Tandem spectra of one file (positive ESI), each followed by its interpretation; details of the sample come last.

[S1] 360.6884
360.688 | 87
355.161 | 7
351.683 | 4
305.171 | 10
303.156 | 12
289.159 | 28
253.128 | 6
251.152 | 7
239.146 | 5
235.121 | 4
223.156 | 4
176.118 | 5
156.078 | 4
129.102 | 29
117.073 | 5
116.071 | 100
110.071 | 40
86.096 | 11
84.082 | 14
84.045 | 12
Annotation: Small ions: 116.071 C5H10NO2+, 86.096 C5H12N+, 84.082 C5H10N+, 84.045 C4H6NO+. Observed at 110 s.

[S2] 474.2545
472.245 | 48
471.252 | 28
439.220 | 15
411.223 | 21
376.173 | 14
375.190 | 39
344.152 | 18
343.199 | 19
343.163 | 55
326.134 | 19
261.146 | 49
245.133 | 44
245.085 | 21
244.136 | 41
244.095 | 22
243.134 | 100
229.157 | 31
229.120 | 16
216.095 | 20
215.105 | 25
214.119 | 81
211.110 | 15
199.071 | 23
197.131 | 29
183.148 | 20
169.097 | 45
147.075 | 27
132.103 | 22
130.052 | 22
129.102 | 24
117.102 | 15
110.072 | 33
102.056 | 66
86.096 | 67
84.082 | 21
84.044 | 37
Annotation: C20H36N5O8+; most likely C20H35N5O8 as [M+H]+. No structure assigned. A better scan would help confirm this. Estimated probability 0.91. Observed at 122 s.
Peak assignments: 439.220 C20H31N4O7+ (loss of H2O + NH3) | 411.223 C19H31N4O6+ (loss of CH5NO2) | 376.173 C15H26N3O8+ (loss of C5H10N2) | 343.199 C15H27N4O5+ (loss of C5H9NO3) | 326.134 C14H20N3O6+ (loss of C6H16N2O2) | 261.146 C11H21N2O5+ | 243.134 C11H19N2O4+ | 229.157 C14H19N3+• | 229.120 C10H17N2O4+ | 215.105 C12H13N3O+• | 214.119 C9H16N3O3+ | 211.110 C13H13N3+• | 199.071 C8H11N2O4+ | 169.097 C8H13N2O2+ | 132.103 C6H14NO2+ | 130.052 C8H6N2+• | 129.102 C6H13N2O+ | 117.102 C5H13N2O+ | 110.072 C5H8N3+ | 102.056 C4H8NO2+ | 86.096 C5H12N+ | 84.082 C5H10N+ | 84.044 C4H6NO+

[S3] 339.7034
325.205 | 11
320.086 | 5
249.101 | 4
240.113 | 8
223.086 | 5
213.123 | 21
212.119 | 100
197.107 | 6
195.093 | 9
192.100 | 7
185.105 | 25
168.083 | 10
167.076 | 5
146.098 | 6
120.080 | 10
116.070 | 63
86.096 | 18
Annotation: Small ions: 120.080 C8H10N+, 116.070 C5H10NO2+, 86.096 C5H12N+. Possible markers: 86.096 (leucine or isoleucine immonium). Observed at 176 s.

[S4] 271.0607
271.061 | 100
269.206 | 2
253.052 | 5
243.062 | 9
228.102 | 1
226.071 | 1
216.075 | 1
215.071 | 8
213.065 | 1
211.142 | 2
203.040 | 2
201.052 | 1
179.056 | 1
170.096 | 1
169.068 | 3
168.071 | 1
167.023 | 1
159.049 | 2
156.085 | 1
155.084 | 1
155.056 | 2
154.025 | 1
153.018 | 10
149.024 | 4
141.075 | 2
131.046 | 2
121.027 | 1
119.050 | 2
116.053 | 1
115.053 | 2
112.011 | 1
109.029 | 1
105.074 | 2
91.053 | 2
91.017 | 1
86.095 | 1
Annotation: Small ions: 170.096 C12H12N+, 109.029 C6H5O2+. Observed at 184 s.

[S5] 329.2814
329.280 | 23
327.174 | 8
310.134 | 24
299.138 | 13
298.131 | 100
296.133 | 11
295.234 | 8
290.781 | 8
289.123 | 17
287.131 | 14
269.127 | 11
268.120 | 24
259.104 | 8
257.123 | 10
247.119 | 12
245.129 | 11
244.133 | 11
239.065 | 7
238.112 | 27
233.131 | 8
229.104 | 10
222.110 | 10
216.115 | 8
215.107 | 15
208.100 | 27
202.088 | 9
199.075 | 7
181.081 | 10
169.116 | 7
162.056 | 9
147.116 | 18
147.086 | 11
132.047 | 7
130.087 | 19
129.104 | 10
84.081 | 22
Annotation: Ion formula probably C18H37N2O3+. Much of the strong signal is not assigned to this ion. Observed at 205 s.

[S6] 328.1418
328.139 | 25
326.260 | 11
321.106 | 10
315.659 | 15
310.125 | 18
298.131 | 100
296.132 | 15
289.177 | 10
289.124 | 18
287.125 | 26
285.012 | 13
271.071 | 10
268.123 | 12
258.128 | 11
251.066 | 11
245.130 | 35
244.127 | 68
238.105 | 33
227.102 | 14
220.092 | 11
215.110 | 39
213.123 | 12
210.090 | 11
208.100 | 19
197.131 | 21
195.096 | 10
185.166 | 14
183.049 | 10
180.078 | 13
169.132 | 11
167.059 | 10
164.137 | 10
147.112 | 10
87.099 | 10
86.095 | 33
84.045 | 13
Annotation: Neutral losses: CH2O to 298.131. Small ions: 147.112 C6H15N2O2+, 84.045 C4H6NO+. Observed at 208 s.

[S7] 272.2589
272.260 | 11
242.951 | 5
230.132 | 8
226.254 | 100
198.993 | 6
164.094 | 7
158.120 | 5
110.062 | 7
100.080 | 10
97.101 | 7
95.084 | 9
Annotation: C16H34NO2+; most likely C16H33NO2 as [M+H]+. No structure assigned. Estimated probability 0.76. Observed at 250 s.
Candidates for C16H33NO2 [M+H]+, with the chance of each: 2-(decylamino)-4-methylpentanoic acid, CCCCCCCCCCNC(CC(C)C)C(=O)O: 0.16 | other: 0.84
Peak assignments: 272.260 precursor | 226.254 C15H32N+ (loss of CH2O2) | 97.101 C7H13+ (loss of C9H21NO2)

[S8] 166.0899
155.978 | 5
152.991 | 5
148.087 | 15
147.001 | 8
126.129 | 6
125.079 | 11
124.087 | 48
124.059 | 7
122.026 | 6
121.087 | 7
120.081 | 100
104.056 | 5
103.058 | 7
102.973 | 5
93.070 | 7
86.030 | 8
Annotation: Not annotated. Observed at 328 s.

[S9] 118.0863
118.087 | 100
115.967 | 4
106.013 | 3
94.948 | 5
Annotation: Composition C5H12NO2+; not identified further. Observed at 358 s.

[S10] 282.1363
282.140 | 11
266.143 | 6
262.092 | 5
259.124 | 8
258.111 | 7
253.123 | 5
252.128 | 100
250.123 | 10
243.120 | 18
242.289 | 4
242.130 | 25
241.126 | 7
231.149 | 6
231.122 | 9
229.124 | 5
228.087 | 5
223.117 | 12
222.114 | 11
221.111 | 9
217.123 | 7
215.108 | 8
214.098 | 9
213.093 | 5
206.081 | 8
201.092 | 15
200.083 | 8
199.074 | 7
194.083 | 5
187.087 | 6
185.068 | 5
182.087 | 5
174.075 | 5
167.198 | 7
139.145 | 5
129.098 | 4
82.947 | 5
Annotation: Tentative formulas, best first: C14H21ClN3O+ (56% of fragment height). Neutral losses: C2H4O2 to 222.114. Observed at 376 s.

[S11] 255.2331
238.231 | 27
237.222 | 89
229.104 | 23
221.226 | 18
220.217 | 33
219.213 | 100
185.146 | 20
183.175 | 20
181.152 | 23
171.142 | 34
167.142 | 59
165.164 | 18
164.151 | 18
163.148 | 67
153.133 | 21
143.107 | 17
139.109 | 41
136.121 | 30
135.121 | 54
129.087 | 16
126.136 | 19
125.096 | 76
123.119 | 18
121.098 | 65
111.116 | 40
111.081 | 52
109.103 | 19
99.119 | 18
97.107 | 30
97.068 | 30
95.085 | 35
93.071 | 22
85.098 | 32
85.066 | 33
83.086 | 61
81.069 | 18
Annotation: Composition C16H31O2+; not identified further. Observed at 377 s.

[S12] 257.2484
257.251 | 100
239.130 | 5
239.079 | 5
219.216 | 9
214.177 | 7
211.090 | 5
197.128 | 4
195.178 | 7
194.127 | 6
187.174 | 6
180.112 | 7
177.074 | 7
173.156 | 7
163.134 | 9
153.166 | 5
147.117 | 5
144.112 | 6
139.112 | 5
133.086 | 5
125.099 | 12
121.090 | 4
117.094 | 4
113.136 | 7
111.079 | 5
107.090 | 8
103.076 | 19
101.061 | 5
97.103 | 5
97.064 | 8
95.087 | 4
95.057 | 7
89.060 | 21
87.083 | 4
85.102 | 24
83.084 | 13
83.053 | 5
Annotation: Small ions: 89.060 C4H9O2+, 85.102 C6H13+. Possible markers: 89.060 (polyethylene glycol unit). Observed at 414 s.

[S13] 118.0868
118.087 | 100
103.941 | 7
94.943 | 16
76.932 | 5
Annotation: Ion formula probably C5H12NO2+. Observed at 456 s.

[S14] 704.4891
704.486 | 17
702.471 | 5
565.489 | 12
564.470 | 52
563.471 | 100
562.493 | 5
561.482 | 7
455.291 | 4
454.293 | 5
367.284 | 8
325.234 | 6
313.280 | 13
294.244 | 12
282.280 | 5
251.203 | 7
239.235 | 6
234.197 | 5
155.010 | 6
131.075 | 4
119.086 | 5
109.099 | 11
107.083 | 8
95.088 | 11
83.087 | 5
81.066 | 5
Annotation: Probably PE 32:2;O, C37H70NO9P, as [M+H]+. Estimated probability 0.75. Observed at 473 s.
Peak assignments: 704.486 precursor | 564.470 C35H65O3P+• | 563.471 C35H63O5+ (loss of C2H8NO4P) | 455.291 C25H44O5P+ | 454.293 C21H45NO7P+ | 367.284 C22H39O4+ | 294.244 C18H32NO2+ | 282.280 C18H36NO+ | 155.010 C3H8O5P+ | 119.086 C9H11+

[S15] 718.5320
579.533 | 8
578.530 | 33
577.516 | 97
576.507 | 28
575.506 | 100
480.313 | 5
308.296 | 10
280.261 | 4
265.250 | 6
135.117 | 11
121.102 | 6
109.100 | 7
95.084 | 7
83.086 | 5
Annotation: Ion formula probably C39H75NO8P+. What was isolated is the M+2 isotope of that ion. Estimated probability 0.81. Observed at 482 s.

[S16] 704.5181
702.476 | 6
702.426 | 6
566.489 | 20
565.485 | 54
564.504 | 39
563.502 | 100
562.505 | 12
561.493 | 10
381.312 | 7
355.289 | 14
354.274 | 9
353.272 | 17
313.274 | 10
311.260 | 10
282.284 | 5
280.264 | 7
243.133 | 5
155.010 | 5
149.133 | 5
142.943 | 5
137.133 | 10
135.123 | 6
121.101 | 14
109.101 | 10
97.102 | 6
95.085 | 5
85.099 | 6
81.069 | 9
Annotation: Small ions: 137.133 C10H17+, 121.101 C9H13+, 109.101 C8H13+, 97.102 C7H13+. Observed at 488 s.

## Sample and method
Source: Escherichia coli
MS platform: maXis 4G
Preparation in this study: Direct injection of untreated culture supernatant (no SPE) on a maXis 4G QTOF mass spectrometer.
Sample metadata: material: culture supernatant; extract: untreated, no SPE; method: direct injection, maXis 4G; setting: American Gut bloom isolates
Project: AMG Bloom Attack untreated supernatant
Tags: bloom, bacteria, cultures
